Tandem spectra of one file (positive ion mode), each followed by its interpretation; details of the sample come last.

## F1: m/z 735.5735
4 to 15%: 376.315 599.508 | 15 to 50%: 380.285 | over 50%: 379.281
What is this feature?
Best ion formula, uncertain: C42H80NaO8+. This scan alone may not settle the call. Estimated probability 0.78. Retention time: 8.6 min.

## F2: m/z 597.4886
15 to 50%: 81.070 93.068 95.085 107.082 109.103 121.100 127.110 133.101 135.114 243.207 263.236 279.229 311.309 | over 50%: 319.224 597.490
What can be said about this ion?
Low-mass fragments fit 133.101 C10H13+, 121.100 C9H13+, 95.085 C7H11+, 81.070 C6H9+. Retention time: 10.3 min.

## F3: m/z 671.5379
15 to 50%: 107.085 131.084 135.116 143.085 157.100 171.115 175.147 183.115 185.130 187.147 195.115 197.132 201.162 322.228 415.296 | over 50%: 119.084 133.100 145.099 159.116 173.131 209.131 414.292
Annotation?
Low-mass fragments fit 173.131 C13H17+, 171.115 C13H15+, 159.116 C12H15+, 157.100 C12H13+, 145.099 C11H13+, 143.085 C11H11+, 135.116 C10H15+, 133.100 C10H13+, 131.084 C10H11+, 119.084 C9H11+, 107.085 C8H11+. Retention time: 10.7 min.

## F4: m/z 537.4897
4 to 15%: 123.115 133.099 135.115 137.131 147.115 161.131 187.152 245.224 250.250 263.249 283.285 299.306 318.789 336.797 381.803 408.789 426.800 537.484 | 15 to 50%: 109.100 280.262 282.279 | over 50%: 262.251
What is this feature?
Low-mass fragments fit 161.131 C12H17+, 147.115 C11H15+, 137.131 C10H17+, 135.115 C10H15+, 123.115 C9H15+, 109.100 C8H13+. Retention time: 10.9 min.

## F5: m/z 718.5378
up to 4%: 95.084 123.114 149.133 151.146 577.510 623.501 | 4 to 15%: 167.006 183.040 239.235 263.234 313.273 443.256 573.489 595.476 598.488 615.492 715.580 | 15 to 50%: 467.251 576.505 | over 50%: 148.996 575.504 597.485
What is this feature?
Ion formula C39H77NO8P+; adduct and structure open. Retention time: 11.4 min.

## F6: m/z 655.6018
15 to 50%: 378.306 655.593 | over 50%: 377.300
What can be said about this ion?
Best ion formula, uncertain: C42H80NaO3+. This ion alone may not settle the call. Estimated probability 0.64. Retention time: 11.7 min.

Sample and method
Source given for the study: food metagenome
Mass spectrometer: maXis
Extract: ethanol
Material: food and beverage
Method: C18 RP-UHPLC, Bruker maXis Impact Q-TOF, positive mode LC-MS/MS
Title: Global Foodomics dataset 3500
MassIVE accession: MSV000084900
